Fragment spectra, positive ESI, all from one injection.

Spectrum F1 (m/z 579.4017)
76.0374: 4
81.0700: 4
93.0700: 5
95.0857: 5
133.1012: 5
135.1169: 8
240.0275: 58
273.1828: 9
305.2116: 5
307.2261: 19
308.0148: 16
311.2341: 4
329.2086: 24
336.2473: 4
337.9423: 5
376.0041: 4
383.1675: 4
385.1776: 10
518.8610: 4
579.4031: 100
Small ions: 135.1169 C10H15+, 133.1012 C10H13+, 95.0857 C7H11+, 93.0700 C7H9+, 81.0700 C6H9+. Observed at 1436 s.

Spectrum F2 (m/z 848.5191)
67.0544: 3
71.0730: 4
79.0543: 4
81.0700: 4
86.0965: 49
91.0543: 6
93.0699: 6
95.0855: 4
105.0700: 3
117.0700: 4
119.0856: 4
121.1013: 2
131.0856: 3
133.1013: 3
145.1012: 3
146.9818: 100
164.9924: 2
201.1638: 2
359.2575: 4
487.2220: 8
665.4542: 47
Ion C48H76NNaO8P+, likely [M+Na]+ of C48H76NO8P; structure open. Class: Glycerophospholipids. Observed at 1454 s.
Peak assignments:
86.0965 C5H12N+
91.0543 C7H7+
93.0699 C7H9+
95.0855 C7H11+
117.0700 C9H9+
146.9818 C2H5NaO4P+

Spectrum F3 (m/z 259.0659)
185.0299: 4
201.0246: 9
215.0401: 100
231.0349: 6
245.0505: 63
Candidate ion formulas, none certain: C8H19O5S2+, score 0.11. Observed at 1461 s.

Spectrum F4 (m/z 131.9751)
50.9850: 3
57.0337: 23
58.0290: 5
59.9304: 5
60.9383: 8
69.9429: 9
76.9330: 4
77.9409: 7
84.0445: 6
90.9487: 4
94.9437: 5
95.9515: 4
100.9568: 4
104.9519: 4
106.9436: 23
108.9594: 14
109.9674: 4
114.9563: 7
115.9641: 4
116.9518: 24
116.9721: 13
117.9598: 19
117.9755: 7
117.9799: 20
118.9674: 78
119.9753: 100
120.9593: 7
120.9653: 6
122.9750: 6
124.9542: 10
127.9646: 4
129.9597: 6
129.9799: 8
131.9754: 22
Reads as inorganic or metal-containing ion. Observed at 1467 s.

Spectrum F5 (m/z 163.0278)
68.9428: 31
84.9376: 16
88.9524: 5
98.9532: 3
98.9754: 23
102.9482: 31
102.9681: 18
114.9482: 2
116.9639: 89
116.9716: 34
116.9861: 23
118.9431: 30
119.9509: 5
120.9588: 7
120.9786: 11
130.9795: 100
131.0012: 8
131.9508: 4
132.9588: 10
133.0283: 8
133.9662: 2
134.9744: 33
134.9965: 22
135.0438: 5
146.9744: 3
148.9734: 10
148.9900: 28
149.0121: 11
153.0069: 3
Reads as inorganic or metal-containing ion. Observed at 1481 s.

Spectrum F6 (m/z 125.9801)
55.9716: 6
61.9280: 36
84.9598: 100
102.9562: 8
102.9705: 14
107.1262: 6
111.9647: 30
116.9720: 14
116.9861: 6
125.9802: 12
Reads as inorganic or metal-containing ion. Observed at 1487 s.

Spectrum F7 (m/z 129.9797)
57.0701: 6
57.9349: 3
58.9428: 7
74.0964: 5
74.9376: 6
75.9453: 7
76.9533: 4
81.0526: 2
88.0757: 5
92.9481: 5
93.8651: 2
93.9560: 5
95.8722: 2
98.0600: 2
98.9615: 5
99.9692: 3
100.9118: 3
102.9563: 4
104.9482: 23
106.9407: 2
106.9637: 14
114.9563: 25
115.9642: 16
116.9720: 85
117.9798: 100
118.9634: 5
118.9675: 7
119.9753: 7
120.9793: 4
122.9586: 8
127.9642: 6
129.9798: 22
Reads as inorganic or metal-containing ion. Observed at 1493 s.

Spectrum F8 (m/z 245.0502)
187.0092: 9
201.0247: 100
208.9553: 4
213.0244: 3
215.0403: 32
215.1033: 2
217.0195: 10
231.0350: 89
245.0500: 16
Candidate ion formulas, none certain: C10H14ClN2OS+, score 0.16. Mass differences fit CH2O to 215.0403. Observed at 1493 s.

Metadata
Acquired on: Q Exactive HF
Study design: Surface water samples from Luxembourgish rivers were collected roughly every four weeks and concentrated by solid-phase extraction. Extracts were screened for pharmaceuticals and their transformation products by non-target LC-HRMS. The design allows comparison of sampling year and month.
Material: river surface water
Setting: river, Luxembourg monitoring
Method: LC-HRMS Q Exactive HF, positive mode
Extract: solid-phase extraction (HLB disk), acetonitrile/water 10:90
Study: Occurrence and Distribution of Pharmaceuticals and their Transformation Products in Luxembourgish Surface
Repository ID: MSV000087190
